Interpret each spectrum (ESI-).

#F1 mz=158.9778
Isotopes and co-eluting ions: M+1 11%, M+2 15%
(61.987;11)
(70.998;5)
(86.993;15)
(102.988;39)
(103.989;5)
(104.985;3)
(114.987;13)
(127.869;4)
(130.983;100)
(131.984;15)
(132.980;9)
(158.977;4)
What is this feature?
Mass differences fit CO to 130.983, CO2 to 114.987. Retention time: 269 s. Energy setting: 40.

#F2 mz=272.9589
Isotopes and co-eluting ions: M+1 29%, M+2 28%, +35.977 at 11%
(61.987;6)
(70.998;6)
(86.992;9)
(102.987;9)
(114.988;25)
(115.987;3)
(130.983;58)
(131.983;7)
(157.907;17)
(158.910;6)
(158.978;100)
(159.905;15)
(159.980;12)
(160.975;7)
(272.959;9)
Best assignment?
Reads as inorganic or metal-containing ion. Retention time: 270 s. Energy setting: 40.

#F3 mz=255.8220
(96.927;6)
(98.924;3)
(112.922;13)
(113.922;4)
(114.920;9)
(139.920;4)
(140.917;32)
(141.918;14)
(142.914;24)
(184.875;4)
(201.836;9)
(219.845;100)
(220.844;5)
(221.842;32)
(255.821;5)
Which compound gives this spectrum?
Reads as inorganic or metal-containing ion. Retention time: 269 s. Energy setting: 40.

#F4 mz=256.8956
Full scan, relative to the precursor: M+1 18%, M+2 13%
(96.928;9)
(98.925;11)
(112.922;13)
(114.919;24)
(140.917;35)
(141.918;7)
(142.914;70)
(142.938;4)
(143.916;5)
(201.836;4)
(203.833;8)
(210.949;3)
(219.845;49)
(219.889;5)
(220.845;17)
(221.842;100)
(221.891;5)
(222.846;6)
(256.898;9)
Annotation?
Reads as inorganic or metal-containing ion. Retention time: 269 s. Energy setting: 40.

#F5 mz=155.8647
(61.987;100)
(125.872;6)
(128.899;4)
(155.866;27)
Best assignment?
Reads as inorganic or metal-containing ion. The spectrum may be mixed. Retention time: 269 s. Energy setting: 40.

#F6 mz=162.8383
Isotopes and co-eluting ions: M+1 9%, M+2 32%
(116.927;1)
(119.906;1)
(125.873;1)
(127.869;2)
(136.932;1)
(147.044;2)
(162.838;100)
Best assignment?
Reads as inorganic or metal-containing ion. Retention time: 270 s. Energy setting: 40.

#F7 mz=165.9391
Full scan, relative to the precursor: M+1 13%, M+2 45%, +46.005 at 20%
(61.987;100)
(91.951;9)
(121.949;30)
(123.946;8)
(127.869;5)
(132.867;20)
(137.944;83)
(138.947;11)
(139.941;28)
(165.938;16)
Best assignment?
Reads as inorganic or metal-containing ion. Retention time: 270 s. Energy setting: 40.

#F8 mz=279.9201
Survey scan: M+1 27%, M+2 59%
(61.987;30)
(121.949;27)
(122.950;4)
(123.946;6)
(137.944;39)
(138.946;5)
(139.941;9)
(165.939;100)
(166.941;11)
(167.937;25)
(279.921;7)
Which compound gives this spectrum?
Reads as inorganic or metal-containing ion. Retention time: 270 s. Energy setting: 40.

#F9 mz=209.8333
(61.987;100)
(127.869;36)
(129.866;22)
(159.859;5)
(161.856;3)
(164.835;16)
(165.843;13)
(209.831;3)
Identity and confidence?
Reads as inorganic or metal-containing ion. The spectrum may be mixed. Retention time: 269 s. Energy setting: 40.

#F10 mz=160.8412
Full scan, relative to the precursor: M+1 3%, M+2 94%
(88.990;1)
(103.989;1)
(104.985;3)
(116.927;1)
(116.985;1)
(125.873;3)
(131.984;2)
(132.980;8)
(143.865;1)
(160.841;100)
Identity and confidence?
Reads as inorganic or metal-containing ion. Retention time: 270 s. Energy setting: 40.

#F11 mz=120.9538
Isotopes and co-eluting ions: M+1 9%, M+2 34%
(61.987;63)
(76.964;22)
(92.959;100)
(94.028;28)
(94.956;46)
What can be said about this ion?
Reads as inorganic or metal-containing ion. Retention time: 269 s. Energy setting: 40.

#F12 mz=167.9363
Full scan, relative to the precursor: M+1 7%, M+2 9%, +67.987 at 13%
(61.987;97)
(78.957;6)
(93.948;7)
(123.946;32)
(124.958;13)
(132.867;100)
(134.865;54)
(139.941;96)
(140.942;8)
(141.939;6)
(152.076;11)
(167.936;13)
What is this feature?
Reads as inorganic or metal-containing ion. Retention time: 269 s. Energy setting: 40.

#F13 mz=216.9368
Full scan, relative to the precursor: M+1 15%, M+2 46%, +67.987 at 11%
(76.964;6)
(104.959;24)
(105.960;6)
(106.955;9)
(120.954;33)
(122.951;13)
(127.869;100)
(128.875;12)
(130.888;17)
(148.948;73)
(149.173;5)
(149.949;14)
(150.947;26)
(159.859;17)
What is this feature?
Reads as inorganic or metal-containing ion. Retention time: 269 s. Energy setting: 40.

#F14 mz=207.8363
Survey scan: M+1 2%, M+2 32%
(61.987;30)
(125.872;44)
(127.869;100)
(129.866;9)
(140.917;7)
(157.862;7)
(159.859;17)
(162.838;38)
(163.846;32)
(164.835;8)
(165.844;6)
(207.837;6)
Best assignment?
Reads as inorganic or metal-containing ion. Retention time: 269 s. Energy setting: 40.

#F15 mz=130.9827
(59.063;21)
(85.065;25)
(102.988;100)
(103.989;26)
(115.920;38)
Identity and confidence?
Mass differences fit CO to 102.988. The spectrum may be mixed. Retention time: 269 s. Energy setting: 40.

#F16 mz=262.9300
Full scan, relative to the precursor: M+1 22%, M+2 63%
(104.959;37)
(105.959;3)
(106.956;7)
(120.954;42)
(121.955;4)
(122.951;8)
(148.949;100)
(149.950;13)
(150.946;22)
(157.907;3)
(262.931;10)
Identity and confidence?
Reads as inorganic or metal-containing ion. Retention time: 270 s. Energy setting: 40.

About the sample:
Organism: Homo sapiens
Instrument: Thermo Q Exactive HF-X Orbitrap
Genotype: ESRP1 knockdown (shRNA)
Strain: SNU-668 Erastin-resistant
Material: gastric cancer cells
Method: negative ion mode
Sample metadata: sample source: siESRP1_5; chromatography: Reversed phase; ACQUITY UPLC HSS T3 (100 x 2.1 mm, 1.8 µm)
Study: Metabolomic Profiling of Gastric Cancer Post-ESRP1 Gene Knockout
